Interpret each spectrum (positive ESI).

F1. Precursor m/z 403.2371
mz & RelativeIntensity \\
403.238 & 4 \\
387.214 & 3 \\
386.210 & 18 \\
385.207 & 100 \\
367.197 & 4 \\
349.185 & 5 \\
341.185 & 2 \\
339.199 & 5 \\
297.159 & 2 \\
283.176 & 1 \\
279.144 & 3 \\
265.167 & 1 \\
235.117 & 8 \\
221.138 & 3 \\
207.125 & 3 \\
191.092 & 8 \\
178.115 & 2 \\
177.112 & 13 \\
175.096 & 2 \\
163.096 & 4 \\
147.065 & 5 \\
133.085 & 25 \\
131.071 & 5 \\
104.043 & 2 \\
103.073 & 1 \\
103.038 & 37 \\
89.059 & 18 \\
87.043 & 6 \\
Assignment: Probably not a sample metabolite as such: magnesium adduct ion, MgC14H36N4O6Na+. Retention time: 150 s.

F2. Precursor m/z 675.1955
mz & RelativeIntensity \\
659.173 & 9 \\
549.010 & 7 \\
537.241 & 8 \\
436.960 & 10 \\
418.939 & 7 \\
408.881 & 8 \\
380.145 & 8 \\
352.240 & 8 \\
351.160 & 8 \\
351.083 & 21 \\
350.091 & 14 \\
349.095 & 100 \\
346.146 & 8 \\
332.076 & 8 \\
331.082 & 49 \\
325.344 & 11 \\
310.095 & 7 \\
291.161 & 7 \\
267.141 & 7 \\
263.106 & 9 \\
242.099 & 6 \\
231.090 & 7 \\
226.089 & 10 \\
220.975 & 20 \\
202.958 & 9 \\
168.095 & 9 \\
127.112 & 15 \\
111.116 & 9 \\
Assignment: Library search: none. No confident formula. By mass alone: 127.112 C8H15O+, 111.116 C8H15+. Retention time: 146 s.

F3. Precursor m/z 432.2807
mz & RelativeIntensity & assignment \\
432.281 & 35 & C18H42NO10+ precursor \\
417.262 & 2 &  \\
416.257 & 17 &  \\
415.254 & 100 & C18H39O10+ (loss of NH3) \\
397.246 & 1 &  \\
371.228 & 3 &  \\
327.202 & 3 &  \\
309.192 & 1 &  \\
283.174 & 2 &  \\
265.165 & 2 &  \\
227.105 & 2 &  \\
221.138 & 5 & C10H21O5+ (piece *CCOCCOCCOCCOCCO) \\
178.116 & 1 &  \\
177.112 & 18 & C8H17O4+ (piece *CCOCCOCCOCCO) \\
134.089 & 2 &  \\
133.085 & 37 & C6H13O3+ (piece *CCOCCOCCO) \\
90.063 & 2 &  \\
89.059 & 35 & C4H9O2+ (piece *CCOCCO) \\
87.043 & 2 &  \\
Assignment: Likely Nonaethylene glycol, OCCOCCOCCOCCOCCOCCOCCOCCOCCO (C18H38O10, [M+NH4]+). Class: Organooxygen compounds. Retention time: 155 s.
Possible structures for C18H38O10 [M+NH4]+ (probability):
- Nonaethylene glycol, OCCOCCOCCOCCOCCOCCOCCOCCOCCO 0.87
- none of these 0.13

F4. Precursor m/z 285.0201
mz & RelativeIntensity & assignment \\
285.022 & 50 & C10H10ClN4O2S+ precursor \\
283.143 & 2 &  \\
277.036 & 1 &  \\
267.169 & 2 &  \\
257.249 & 2 &  \\
252.981 & 2 &  \\
220.101 & 2 &  \\
205.122 & 1 &  \\
175.039 & 2 &  \\
169.081 & 2 &  \\
165.990 & 1 &  \\
163.044 & 2 &  \\
158.009 & 2 &  \\
157.014 & 4 &  \\
156.011 & 100 & C6H6NO2S+ \\
146.811 & 2 &  \\
146.106 & 2 &  \\
132.014 & 2 &  \\
130.015 & 3 &  \\
120.054 & 1 &  \\
113.059 & 2 &  \\
108.044 & 20 & C6H6NO+ \\
107.975 & 3 &  \\
93.068 & 1 &  \\
93.051 & 1 &  \\
92.048 & 22 &  \\
Assignment: [M+H]+ of C10H9ClN4O2S; a weak lead is Sulfaclozine, Nc1ccc(S(=O)(=O)Nc2cncc(Cl)n2)cc1 or something close to it. Class: Benzene and substituted derivatives. This scan alone may not settle the call. Retention time: 165 s.
Possible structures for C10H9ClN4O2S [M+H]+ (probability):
- Sulfachloropyridazine, Nc1ccc(S(=O)(=O)Nc2ccc(Cl)nn2)cc1 0.30
- Sulfaclozine, Nc1ccc(S(=O)(=O)Nc2cncc(Cl)n2)cc1 0.30
- none of these 0.40

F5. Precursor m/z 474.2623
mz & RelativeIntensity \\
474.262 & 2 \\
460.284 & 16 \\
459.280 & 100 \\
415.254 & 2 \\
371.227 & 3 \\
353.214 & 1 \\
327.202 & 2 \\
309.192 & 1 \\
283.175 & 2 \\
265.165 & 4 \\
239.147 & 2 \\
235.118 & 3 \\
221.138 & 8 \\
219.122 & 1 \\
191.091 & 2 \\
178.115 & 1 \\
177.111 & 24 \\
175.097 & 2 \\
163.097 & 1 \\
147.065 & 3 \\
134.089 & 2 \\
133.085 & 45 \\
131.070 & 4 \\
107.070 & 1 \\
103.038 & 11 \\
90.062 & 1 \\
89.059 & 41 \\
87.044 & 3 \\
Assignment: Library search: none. No confident formula. By mass alone: 103.038 C4H7O3+, 89.059 C4H9O2+. Retention time: 163 s.

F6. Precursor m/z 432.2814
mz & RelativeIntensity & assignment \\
432.281 & 37 & C18H42NO10+ precursor \\
417.254 & 2 &  \\
416.258 & 18 &  \\
415.254 & 100 & C18H39O10+ (loss of NH3) \\
397.242 & 2 &  \\
371.228 & 3 &  \\
353.216 & 1 &  \\
327.203 & 2 &  \\
309.195 & 2 &  \\
283.179 & 1 &  \\
265.169 & 1 &  \\
239.153 & 1 &  \\
221.140 & 3 &  \\
178.116 & 1 &  \\
177.111 & 12 & C8H17O4+ (piece *CCOCCOCCOCCO) \\
171.088 & 1 &  \\
134.087 & 1 &  \\
133.086 & 33 & C6H13O3+ (piece *CCOCCOCCO) \\
131.069 & 2 &  \\
113.060 & 2 &  \\
90.064 & 2 &  \\
89.059 & 27 & C4H9O2+ (piece *CCOCCO) \\
87.044 & 2 &  \\
Assignment: Likely Nonaethylene glycol, OCCOCCOCCOCCOCCOCCOCCOCCOCCO (C18H38O10, [M+NH4]+). Class: Organooxygen compounds. Retention time: 154 s.
Possible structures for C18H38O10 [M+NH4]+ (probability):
- Nonaethylene glycol, OCCOCCOCCOCCOCCOCCOCCOCCOCCO 0.87
- none of these 0.13

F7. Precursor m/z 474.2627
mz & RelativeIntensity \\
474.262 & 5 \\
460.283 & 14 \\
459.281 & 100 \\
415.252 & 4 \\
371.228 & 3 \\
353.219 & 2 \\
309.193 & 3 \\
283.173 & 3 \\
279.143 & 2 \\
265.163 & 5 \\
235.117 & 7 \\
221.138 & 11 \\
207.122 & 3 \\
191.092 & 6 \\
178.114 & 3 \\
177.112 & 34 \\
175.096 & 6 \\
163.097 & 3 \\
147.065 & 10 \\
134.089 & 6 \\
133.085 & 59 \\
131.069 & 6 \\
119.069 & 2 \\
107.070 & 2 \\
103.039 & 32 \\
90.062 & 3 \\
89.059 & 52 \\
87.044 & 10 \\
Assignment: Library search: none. No confident formula. By mass alone: 103.039 C4H7O3+, 89.059 C4H9O2+, 87.044 C4H7O2+. Retention time: 164 s.

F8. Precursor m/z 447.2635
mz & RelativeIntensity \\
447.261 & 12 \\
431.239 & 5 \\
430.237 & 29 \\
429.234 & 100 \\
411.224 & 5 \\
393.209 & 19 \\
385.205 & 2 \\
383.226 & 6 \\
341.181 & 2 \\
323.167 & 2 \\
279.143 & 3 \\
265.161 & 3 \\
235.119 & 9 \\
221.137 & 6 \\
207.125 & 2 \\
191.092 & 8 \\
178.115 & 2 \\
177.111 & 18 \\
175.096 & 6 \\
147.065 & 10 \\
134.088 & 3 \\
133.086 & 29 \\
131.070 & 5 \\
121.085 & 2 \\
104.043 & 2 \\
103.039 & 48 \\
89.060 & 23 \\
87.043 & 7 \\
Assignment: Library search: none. No confident formula. By mass alone: 103.039 C4H7O3+, 89.060 C4H9O2+, 87.043 C4H7O2+. Retention time: 157 s.

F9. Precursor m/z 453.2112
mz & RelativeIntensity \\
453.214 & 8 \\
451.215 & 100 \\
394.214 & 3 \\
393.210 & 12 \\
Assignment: Best ion formula, uncertain: C18H38KO10+. This ion alone may not settle the call. Some main peaks are unassigned, so the spectrum may be mixed. Retention time: 157 s.

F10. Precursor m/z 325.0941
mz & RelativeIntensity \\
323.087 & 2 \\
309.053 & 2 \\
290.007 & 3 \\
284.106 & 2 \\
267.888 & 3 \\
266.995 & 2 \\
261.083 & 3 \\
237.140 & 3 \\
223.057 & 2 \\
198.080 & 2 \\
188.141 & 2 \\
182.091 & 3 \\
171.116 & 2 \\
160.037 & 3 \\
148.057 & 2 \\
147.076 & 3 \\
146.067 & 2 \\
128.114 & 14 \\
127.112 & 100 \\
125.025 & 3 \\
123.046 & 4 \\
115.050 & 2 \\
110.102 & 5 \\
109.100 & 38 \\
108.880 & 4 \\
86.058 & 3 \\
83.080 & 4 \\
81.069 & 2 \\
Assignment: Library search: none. No confident formula. By mass alone: 127.112 C8H15O+, 109.100 C8H13+. Retention time: 137 s.

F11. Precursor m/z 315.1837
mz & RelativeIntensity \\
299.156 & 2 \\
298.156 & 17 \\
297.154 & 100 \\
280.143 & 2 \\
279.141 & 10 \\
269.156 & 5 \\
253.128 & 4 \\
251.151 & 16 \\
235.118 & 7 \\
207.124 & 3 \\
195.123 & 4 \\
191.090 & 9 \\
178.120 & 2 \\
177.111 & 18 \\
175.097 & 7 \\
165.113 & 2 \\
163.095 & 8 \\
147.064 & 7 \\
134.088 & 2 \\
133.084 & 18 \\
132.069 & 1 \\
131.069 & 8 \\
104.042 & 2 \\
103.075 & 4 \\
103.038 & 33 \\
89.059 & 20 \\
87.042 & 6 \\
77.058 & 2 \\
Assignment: Probably not a sample metabolite as such: magnesium adduct ion, MgC15H31O3S+. Retention time: 129 s.

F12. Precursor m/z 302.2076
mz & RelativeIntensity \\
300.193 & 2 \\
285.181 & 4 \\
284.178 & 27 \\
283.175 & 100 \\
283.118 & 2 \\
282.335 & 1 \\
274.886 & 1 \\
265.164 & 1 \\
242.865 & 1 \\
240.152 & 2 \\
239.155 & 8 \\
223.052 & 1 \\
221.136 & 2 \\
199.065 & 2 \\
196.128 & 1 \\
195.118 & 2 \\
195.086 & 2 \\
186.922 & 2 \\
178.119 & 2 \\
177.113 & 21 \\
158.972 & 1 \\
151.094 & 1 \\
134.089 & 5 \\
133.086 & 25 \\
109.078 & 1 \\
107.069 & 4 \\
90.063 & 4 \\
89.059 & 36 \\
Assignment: Probably not a sample metabolite as such: magnesium adduct ion, MgC16H31O2Na+. Retention time: 127 s.

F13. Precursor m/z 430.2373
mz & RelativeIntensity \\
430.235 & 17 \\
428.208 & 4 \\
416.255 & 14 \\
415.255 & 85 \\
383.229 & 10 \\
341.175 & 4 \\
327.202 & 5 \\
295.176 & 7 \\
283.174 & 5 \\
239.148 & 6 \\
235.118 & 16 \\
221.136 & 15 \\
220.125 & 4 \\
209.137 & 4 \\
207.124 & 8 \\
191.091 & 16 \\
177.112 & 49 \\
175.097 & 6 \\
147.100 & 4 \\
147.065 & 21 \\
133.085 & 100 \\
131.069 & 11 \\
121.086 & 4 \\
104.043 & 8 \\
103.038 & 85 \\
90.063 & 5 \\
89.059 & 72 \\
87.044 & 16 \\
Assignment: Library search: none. No confident formula. By mass alone: 89.059 C4H9O2+, 87.044 C4H7O2+. Retention time: 158 s.

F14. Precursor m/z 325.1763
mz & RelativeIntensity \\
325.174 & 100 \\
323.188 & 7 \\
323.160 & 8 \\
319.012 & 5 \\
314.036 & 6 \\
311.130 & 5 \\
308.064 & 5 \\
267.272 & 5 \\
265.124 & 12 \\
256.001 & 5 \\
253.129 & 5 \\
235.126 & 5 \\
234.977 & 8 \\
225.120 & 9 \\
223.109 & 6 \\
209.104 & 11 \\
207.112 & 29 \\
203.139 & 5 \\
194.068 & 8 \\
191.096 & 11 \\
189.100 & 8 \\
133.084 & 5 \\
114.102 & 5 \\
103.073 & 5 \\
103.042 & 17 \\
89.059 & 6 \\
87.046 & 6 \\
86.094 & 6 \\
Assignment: Best ion formula, uncertain: C16H25N2O5+. This scan alone may not settle the call. Retention time: 131 s.

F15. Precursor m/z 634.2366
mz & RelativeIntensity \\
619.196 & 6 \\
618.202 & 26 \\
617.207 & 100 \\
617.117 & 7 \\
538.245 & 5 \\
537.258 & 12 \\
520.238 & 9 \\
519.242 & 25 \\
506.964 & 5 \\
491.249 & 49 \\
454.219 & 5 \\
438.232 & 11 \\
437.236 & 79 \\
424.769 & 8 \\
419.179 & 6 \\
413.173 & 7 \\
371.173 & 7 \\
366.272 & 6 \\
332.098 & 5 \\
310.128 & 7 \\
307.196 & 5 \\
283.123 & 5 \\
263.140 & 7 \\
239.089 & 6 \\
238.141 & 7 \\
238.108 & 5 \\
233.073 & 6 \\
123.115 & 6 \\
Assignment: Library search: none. No confident formula. Precursor loses NH3 to 617.207. Retention time: 145 s.

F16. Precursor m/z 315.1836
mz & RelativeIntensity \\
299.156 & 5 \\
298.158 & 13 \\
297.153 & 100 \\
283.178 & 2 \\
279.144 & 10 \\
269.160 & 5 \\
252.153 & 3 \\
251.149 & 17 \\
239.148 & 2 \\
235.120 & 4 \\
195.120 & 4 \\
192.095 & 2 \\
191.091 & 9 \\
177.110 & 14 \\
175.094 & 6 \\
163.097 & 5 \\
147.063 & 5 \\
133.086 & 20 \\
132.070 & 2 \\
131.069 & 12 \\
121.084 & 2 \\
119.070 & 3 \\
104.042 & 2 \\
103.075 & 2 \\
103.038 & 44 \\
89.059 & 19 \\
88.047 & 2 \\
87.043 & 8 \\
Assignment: Probably not a sample metabolite as such: magnesium adduct ion, MgC15H31O3S+. Retention time: 129 s.

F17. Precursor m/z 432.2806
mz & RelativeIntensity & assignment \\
432.281 & 35 & C18H42NO10+ precursor \\
430.236 & 2 &  \\
417.259 & 3 &  \\
416.257 & 18 &  \\
415.254 & 100 & C18H39O10+ (loss of NH3) \\
371.228 & 2 &  \\
327.202 & 3 &  \\
309.190 & 2 &  \\
283.176 & 1 &  \\
265.165 & 2 &  \\
239.147 & 1 &  \\
221.138 & 6 & C10H21O5+ (piece *CCOCCOCCOCCOCCO) \\
178.115 & 2 &  \\
177.112 & 17 & C8H17O4+ (piece *CCOCCOCCOCCO) \\
134.089 & 2 &  \\
133.085 & 30 & C6H13O3+ (piece *CCOCCOCCO) \\
103.038 & 2 &  \\
90.063 & 1 &  \\
89.059 & 28 & C4H9O2+ (piece *CCOCCO) \\
87.044 & 2 &  \\
Assignment: Likely Nonaethylene glycol, OCCOCCOCCOCCOCCOCCOCCOCCOCCO (C18H38O10, [M+NH4]+). Class: Organooxygen compounds. Retention time: 156 s.
Possible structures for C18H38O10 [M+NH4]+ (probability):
- Nonaethylene glycol, OCCOCCOCCOCCOCCOCCOCCOCCOCCO 0.87
- none of these 0.13

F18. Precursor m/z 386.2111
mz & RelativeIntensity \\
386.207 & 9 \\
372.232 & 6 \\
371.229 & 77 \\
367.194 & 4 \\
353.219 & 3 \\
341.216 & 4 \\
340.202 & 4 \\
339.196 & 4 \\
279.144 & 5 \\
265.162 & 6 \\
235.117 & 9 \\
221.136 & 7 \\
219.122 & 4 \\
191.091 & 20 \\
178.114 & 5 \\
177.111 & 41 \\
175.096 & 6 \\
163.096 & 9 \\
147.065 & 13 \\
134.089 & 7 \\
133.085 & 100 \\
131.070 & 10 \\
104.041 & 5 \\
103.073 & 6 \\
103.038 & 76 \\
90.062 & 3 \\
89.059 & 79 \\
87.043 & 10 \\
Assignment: Probably not a sample metabolite as such: magnesium adduct ion, MgC13H34N2O9+. Retention time: 150 s.

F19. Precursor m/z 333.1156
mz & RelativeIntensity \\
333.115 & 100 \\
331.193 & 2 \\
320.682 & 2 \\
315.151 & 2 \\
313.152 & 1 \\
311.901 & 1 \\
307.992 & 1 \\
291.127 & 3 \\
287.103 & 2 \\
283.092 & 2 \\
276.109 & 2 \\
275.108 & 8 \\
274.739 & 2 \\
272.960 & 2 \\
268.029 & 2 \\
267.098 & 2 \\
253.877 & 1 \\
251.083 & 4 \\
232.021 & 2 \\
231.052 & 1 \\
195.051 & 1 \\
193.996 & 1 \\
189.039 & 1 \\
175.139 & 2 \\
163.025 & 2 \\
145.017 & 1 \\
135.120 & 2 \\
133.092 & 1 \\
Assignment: Best ion formula, uncertain: C12H22NaO9+. This scan alone may not settle the call. Retention time: 128 s.

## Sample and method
Organism or sample type: Homo sapiens
Acquired on: maXis impact HD
Study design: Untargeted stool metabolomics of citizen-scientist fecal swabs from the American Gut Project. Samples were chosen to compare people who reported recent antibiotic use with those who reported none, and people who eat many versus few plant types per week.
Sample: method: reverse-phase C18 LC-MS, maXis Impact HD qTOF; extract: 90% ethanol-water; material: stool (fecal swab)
Title: American Gut Phase 1 - Metabolomics
Keywords: human, stool, fecal, metabolome
MassIVE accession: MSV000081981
